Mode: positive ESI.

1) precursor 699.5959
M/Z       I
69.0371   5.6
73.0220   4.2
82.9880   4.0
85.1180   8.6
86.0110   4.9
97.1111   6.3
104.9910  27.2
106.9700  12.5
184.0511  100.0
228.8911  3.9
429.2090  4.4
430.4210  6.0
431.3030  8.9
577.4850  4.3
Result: Best ion formula, uncertain: C42H83O5S+. This scan alone may not settle the call. Elutes at 35.1 min.

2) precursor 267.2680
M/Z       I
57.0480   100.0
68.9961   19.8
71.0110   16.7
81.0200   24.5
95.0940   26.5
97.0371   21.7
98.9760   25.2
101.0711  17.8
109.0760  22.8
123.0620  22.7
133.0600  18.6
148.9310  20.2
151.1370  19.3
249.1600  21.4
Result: Unknown. Elutes at 35.1 min.

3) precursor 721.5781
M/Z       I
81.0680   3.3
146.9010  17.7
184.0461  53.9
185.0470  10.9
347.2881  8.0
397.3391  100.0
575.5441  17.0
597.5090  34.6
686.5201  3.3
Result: Best ion formula, uncertain: C42H82NaO5S+. Another ion of the same compound would help confirm this. Much of the strong signal is not assigned to this ion. Elutes at 35.1 min.

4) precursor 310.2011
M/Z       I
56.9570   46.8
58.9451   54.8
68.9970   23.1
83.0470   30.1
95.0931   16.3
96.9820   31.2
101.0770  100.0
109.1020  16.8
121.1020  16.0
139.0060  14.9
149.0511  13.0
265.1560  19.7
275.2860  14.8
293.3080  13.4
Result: Best ion formula, uncertain: C17H28NO4+. Much of the strong signal is not assigned to this ion. Elutes at 35.1 min.

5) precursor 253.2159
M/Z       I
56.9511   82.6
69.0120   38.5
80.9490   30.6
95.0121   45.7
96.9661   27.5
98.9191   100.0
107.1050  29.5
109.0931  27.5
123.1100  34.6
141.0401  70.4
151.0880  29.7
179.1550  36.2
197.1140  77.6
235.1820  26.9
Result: No annotation. Elutes at 35.1 min.

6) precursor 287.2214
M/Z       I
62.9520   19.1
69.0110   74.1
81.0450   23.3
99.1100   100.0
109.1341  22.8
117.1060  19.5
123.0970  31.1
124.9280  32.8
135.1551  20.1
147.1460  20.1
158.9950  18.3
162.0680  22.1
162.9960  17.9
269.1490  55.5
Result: No annotation. Elutes at 35.1 min.

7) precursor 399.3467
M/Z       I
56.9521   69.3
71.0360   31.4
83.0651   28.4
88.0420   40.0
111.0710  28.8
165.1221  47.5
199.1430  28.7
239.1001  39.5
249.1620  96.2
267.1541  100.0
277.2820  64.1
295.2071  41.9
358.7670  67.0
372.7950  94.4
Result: Best ion formula, uncertain: C24H47O4+. Much of the strong signal is not assigned to this ion. Elutes at 35.1 min.

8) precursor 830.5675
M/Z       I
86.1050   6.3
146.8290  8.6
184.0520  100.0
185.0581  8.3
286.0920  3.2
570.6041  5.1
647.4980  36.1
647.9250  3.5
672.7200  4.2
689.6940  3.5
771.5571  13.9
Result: Best ion formula, uncertain: C46H82NNaO8P+. Elutes at 35.1 min.

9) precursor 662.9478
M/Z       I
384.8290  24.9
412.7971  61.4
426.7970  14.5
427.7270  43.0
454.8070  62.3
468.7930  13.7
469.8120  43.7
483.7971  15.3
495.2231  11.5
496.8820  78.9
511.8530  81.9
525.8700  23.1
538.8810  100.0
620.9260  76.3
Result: Likely inorganic or metal-containing ion. Elutes at 35.1 min.

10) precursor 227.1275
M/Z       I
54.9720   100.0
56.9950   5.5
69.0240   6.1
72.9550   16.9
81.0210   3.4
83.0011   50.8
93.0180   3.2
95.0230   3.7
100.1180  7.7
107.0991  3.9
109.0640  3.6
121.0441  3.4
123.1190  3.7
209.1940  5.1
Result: The ion is C12H19O4+. This scan alone may not settle the call. Much of the strong signal is not assigned to this ion. Elutes at 35.1 min.

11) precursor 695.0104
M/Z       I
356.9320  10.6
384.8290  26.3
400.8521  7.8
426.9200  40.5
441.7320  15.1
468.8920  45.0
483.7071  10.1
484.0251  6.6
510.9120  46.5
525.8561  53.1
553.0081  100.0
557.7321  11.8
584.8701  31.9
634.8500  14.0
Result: Likely inorganic or metal-containing ion. Elutes at 35.1 min.

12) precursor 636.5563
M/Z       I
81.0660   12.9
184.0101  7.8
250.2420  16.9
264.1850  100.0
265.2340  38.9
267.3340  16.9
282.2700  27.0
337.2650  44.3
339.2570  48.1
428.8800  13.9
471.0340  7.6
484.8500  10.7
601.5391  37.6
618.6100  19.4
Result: Best ion formula, uncertain: C39H74NO5+. Elutes at 35.1 min.

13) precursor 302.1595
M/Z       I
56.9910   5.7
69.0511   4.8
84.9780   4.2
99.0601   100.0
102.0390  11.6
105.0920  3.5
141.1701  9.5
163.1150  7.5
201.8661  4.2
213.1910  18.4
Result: The ion is C14H24NO6+. This scan alone may not settle the call. Much of the strong signal is not assigned to this ion. Elutes at 35.1 min.

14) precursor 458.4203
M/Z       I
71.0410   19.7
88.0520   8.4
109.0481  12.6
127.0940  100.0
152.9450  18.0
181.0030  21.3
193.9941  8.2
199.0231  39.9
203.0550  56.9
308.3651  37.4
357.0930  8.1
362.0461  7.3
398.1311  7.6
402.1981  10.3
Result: Best ion formula, uncertain: C27H56NO4+. This scan alone may not settle the call. Much of the strong signal is not assigned to this ion. Elutes at 35.1 min.

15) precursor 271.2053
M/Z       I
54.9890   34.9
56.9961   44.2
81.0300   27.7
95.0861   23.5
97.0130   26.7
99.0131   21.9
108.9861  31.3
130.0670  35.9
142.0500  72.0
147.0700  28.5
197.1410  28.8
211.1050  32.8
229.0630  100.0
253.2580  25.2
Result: Not annotated. Elutes at 35.1 min.

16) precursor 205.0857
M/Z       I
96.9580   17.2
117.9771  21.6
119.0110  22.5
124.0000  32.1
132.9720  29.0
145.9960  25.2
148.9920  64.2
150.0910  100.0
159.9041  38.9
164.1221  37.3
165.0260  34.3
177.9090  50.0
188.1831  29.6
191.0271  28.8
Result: No annotation. Elutes at 35.1 min.

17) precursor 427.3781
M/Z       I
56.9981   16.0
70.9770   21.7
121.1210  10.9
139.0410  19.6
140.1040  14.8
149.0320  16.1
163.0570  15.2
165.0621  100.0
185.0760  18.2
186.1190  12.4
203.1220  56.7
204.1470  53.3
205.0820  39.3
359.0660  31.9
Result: The ion is C26H51O4+. This scan alone may not settle the call. Much of the strong signal is not assigned to this ion. Elutes at 35.1 min.

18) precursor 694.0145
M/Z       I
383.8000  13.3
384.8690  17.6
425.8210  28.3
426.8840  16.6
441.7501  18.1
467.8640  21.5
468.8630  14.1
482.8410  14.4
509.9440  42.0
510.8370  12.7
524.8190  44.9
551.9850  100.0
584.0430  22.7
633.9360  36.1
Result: Likely inorganic or metal-containing ion. Elutes at 35.1 min.

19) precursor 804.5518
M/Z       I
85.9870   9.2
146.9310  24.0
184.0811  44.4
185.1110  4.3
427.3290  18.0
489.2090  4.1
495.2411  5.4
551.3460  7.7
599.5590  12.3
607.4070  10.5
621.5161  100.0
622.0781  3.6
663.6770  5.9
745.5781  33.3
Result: Best ion formula, uncertain: C44H80NNaO8P+. Elutes at 35.1 min.

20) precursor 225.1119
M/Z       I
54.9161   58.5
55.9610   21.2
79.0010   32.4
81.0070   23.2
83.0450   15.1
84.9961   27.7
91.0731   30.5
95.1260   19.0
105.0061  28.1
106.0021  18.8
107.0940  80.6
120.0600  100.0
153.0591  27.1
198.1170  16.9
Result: The ion is C12H17O4+. This scan alone may not settle the call. Much of the strong signal is not assigned to this ion. Elutes at 35.1 min.

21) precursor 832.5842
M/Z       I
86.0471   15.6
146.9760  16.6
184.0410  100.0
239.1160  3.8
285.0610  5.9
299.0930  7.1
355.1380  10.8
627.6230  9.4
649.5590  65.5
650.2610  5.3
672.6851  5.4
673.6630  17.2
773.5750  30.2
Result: Best ion formula, uncertain: C46H84NNaO8P+. This scan alone may not settle the call. Elutes at 35.1 min.

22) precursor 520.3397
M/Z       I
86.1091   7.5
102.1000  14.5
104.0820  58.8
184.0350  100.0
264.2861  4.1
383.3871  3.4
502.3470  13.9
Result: The ion is C26H51NO7P+. This scan alone may not settle the call. Elutes at 35.1 min.

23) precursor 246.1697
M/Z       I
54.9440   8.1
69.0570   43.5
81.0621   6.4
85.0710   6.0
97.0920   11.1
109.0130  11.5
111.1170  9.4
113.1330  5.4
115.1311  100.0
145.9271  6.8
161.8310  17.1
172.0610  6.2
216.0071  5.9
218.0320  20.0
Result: Best ion formula, uncertain: C12H24NO4+. Much of the strong signal is not assigned to this ion. Elutes at 35.1 min.

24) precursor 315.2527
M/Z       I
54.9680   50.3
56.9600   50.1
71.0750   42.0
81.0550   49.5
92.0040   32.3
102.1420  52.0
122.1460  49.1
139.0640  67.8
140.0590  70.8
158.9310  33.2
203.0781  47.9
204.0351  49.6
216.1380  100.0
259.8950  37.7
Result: Best ion formula, uncertain: C18H35O4+. This scan alone may not settle the call. Much of the strong signal is not assigned to this ion. Elutes at 35.1 min.

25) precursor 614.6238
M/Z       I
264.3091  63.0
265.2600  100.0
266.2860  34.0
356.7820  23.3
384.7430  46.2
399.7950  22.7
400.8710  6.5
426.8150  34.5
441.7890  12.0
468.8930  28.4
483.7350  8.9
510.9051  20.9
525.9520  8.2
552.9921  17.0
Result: Best ion formula, uncertain: C42H80NO+. Another ion of the same compound would help confirm this. Much of the strong signal is not assigned to this ion. Elutes at 35.1 min.

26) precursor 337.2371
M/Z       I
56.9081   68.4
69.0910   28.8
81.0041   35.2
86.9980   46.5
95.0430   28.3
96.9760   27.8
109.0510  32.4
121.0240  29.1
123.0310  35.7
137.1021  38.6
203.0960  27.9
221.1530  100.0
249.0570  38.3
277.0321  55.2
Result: Best ion formula, uncertain: C20H33O4+. Much of the strong signal is not assigned to this ion. Elutes at 35.2 min.

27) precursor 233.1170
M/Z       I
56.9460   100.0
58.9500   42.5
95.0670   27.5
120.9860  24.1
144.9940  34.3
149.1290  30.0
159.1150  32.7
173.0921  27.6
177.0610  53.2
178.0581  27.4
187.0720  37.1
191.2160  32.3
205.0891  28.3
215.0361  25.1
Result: Best ion formula, uncertain: C14H17O3+. The call may need more than this one scan. Much of the strong signal is not assigned to this ion. Elutes at 35.2 min.

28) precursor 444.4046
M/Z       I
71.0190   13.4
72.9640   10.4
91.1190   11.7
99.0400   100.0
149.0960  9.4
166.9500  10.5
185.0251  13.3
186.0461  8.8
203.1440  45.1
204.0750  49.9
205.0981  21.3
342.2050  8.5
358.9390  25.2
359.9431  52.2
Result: Best ion formula, uncertain: C26H54NO4+. Much of the strong signal is not assigned to this ion. Elutes at 35.2 min.

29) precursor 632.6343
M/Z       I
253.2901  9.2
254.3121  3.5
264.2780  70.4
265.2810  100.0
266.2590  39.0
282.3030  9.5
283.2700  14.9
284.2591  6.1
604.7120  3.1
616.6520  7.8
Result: Best ion formula, uncertain: C42H82NO2+. This scan alone may not settle the call. Much of the strong signal is not assigned to this ion. Elutes at 35.2 min.

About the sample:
Source: Homo sapiens
Mass spectrometer: Orbitrap Eclipse
Study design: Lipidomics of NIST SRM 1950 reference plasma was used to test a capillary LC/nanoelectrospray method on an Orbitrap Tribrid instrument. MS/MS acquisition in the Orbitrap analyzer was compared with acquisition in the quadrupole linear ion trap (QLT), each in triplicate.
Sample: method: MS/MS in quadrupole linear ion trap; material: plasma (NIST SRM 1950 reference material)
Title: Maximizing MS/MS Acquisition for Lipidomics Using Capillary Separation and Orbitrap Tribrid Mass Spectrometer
